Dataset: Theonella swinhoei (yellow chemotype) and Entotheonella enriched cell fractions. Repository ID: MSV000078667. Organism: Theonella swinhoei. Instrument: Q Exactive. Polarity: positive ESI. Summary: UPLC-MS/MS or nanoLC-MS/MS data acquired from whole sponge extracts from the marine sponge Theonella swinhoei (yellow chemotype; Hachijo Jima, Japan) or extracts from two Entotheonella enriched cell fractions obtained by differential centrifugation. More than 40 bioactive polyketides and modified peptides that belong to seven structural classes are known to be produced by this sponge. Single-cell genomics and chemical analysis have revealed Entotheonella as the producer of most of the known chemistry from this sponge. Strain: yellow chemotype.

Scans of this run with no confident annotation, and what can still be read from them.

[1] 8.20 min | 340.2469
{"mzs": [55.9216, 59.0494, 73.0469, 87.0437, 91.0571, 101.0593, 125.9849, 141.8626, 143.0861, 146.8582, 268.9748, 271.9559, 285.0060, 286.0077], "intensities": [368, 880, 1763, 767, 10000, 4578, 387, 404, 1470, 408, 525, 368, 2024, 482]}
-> Low-mass fragments fit 101.0593 C5H9O2+, 87.0437 C4H7O2+, 59.0494 C3H7O+.

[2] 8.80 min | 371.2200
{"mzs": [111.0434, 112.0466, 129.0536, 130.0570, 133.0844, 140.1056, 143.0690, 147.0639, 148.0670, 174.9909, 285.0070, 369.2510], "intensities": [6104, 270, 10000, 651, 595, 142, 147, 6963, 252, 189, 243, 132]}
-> Low-mass fragments fit 129.0536 C6H9O3+, 111.0434 C6H7O2+. Formula candidates: C23H31O4+ 0.36.

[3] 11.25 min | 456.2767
{"mzs": [65.0140, 81.0073, 101.0591, 102.0908, 113.0591, 123.1160, 129.0532, 169.0330, 171.0155, 173.0785, 230.1365, 288.9005], "intensities": [524, 502, 1099, 925, 3213, 2588, 972, 594, 554, 2207, 10000, 681], "ion": ["", "", "C5H9O2+", "", "C6H9O2+", "C9H15+", "C6H9O3+", "C4H9O7+", "", "", "C11H20NO4+", ""]}
-> Best ion formula, uncertain: C20H42NO10+. A better scan would help confirm this. Estimated probability 0.86.

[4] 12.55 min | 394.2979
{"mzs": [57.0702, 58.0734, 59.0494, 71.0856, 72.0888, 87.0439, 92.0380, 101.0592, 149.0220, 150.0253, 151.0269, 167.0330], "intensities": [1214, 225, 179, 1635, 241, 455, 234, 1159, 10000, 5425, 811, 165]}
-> Best ion formula, uncertain: C22H42NaO4+. The selected precursor is its M+1 isotope peak.

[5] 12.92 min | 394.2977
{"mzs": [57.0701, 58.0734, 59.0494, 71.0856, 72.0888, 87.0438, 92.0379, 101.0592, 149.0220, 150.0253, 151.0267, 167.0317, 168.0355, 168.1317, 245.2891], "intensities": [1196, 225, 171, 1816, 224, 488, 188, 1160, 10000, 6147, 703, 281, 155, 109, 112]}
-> Best ion formula, uncertain: C22H42NaO4+. The selected precursor is its M+1 isotope peak.

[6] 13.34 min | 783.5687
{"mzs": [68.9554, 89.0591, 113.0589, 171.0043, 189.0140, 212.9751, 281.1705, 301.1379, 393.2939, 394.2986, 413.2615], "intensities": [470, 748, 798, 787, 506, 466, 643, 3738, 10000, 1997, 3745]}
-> Low-mass fragments fit 113.0589 C6H9O2+, 89.0591 C4H9O2+.

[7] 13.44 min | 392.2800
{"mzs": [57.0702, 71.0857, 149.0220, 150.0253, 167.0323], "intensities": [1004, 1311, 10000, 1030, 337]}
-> Formula candidates: C20H42NO4S+ 0.85. The first would be C20H41NO4S as [M+H]+. Assuming C20H42NO4S+: fragment formulas: 71.0857 C5H11+, 57.0702 C4H9+.

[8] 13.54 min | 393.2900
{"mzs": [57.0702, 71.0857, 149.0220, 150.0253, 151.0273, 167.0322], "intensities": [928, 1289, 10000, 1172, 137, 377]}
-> Low-mass fragments fit 71.0857 C5H11+, 57.0702 C4H9+.

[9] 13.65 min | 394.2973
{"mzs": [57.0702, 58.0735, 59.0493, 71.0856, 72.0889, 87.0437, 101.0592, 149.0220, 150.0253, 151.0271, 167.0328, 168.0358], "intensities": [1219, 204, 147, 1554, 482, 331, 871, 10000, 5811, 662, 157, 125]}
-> Low-mass fragments fit 101.0592 C5H9O2+, 71.0856 C5H11+, 57.0702 C4H9+.

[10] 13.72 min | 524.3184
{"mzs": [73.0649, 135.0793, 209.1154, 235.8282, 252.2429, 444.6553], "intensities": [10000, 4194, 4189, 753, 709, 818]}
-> Low-mass fragments fit 135.0793 C9H11O+, 73.0649 C4H9O+. Formula candidates: C28H46NO8+ 0.49.

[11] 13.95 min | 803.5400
{"mzs": [167.0840, 172.9903, 184.0224, 189.0141, 195.0785, 196.0852, 201.0488, 203.0596, 231.0551, 233.0522, 243.0582, 244.0581, 267.0321, 269.0277, 279.0577, 301.1384, 406.0565, 408.0526, 413.2619, 414.2661, 423.0861, 425.0786], "intensities": [292, 494, 520, 539, 986, 537, 1821, 310, 3096, 325, 770, 554, 1198, 839, 571, 2489, 818, 845, 10000, 3369, 323, 638], "ion": ["", "", "", "C8H6NaO4+", "C14H11O+", "", "", "", "", "", "", "", "", "C11H9O8+", "", "C16H22NaO4+", "", "", "C24H38NaO4+", "", "", ""]}
-> Best ion formula, uncertain: C48H76NaO8+. Class: Steroids and steroid derivatives. Estimated probability 0.57.

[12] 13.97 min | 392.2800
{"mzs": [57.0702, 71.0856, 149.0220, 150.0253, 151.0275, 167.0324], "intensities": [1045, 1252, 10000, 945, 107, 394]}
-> Formula candidates: C20H42NO4S+ 0.87. The first would be C20H41NO4S as [M+H]+. Assuming C20H42NO4S+: fragment formulas: 71.0856 C5H11+, 57.0702 C4H9+.

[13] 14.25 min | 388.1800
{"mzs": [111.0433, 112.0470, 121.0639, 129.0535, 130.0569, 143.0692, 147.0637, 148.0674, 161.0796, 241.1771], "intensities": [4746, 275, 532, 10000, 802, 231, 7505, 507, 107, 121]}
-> C22H27O6+; most likely C22H26O6 as [M+H]+. No structure assigned. The selected precursor is its M+1 isotope peak. Estimated probability 0.73.

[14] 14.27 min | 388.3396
{"mzs": [55.0546, 57.0702, 69.0336, 71.0856, 72.0890, 83.0490, 85.0282, 89.0595, 93.0696, 101.0592, 102.0624, 105.0693, 106.0726, 111.0434, 112.0466, 121.0639, 122.0672, 129.0536, 130.0570, 143.0690, 147.0638, 148.0673], "intensities": [394, 1866, 578, 3193, 213, 632, 214, 226, 416, 4407, 259, 7554, 797, 4990, 129, 1698, 111, 10000, 767, 319, 7632, 483], "ion": ["", "C4H9+", "C4H5O+", "C5H11+", "", "C5H7O+", "", "", "C7H9+", "C5H9O2+", "", "C8H9+", "", "C6H7O2+", "", "C8H9O+", "", "C6H9O3+", "", "", "C6H11O4+", ""]}
-> [M+NH4]+ of C22H42O4, probably Di(2-ethylhexyl) adipate, CCCCC(CC)COC(=O)CCCCC(=O)OCC(CC)CCCC. Class: Fatty Acyls. A better scan would help confirm this. Estimated probability 0.82.
Ranked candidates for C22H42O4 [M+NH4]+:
Di(2-ethylhexyl) adipate, CCCCC(CC)COC(=O)CCCCC(=O)OCC(CC)CCCC, p=0.82
other, p=0.18

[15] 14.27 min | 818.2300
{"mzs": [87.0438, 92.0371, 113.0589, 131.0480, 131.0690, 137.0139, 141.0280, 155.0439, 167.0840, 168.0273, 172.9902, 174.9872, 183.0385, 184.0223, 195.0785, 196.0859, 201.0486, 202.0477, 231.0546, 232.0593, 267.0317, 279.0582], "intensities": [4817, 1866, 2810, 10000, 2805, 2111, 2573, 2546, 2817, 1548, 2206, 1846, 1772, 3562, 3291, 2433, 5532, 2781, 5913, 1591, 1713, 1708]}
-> Low-mass fragments fit 155.0439 C6H7N2O3+, 141.0280 C5H5N2O3+, 113.0589 C6H9O2+, 87.0438 C4H7O2+.

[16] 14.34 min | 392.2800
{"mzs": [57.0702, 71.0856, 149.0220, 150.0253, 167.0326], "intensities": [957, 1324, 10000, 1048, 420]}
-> Formula candidates: C20H42NO4S+ 0.85. The first would be C20H41NO4S as [M+H]+. Assuming C20H42NO4S+: fragments: 71.0856 C5H11+, 57.0702 C4H9+.

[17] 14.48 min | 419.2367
{"mzs": [71.0855, 92.0441, 147.8582, 149.0219, 419.2361], "intensities": [314, 435, 198, 1442, 10000], "ion": ["C5H11+", "", "", "C8H5O3+", "precursor"]}
-> Best ion formula, uncertain: C22H36NaO6+. Estimated probability 0.82.

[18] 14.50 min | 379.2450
{"mzs": [55.9506, 57.0701, 69.0392, 71.0496, 72.0217, 101.0593, 159.8366, 161.0794, 163.1104, 204.0956, 219.1723, 220.1755, 267.1212, 320.2562, 323.1829], "intensities": [416, 521, 519, 522, 401, 1031, 496, 537, 3311, 587, 10000, 1027, 770, 527, 2172], "ion": ["", "C4H9+", "", "C4H7O+", "", "C5H9O2+", "", "C7H13O4+", "C11H15O+", "", "C15H23O+ (C7H12O4 lost)", "", "C14H19O5+ (C8H16 lost)", "", "C18H27O5+ (C4H8 lost)"]}
-> Best ion formula, uncertain: C22H35O5+. Estimated probability 0.81.
Ranked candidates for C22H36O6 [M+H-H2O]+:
CC(C)(C)c1cc(CCC(=O)OCC(CO)(CO)CO)cc(C(C)(C)C)c1O, p=0.30
other, p=0.70

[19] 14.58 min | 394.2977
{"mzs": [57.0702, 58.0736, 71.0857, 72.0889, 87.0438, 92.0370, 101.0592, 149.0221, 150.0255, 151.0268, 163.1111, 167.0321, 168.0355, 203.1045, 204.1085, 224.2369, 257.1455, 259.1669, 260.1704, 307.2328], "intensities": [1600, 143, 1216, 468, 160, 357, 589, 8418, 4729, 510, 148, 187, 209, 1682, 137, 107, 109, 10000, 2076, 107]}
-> Low-mass fragments fit 101.0592 C5H9O2+, 71.0857 C5H11+, 57.0702 C4H9+.

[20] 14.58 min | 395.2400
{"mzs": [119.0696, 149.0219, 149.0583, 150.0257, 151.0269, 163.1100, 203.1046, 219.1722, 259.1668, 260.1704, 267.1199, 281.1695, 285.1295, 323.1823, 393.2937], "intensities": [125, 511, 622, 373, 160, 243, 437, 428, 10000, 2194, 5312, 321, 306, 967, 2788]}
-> Formula candidates: C22H35O6+ 0.76. The first would be C22H34O6 as [M+H]+. Assuming C22H35O6+: main product ions: 323.1823 C18H27O5+, 267.1199 C14H19O5+, 259.1668 C17H23O2+, 219.1722 C15H23O+, 203.1046 C13H15O2+, 149.0583 C9H9O2+, 149.0219 C8H5O3+.

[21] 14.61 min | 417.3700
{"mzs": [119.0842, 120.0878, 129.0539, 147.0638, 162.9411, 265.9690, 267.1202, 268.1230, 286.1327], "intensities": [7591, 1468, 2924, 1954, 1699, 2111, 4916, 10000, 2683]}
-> Low-mass fragments fit 129.0539 C6H9O3+, 119.0842 C9H11+.

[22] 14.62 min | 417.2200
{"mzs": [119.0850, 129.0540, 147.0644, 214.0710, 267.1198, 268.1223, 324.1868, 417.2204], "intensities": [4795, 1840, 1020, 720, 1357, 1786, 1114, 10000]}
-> Low-mass fragments fit 129.0540 C6H9O3+, 119.0850 C9H11+.
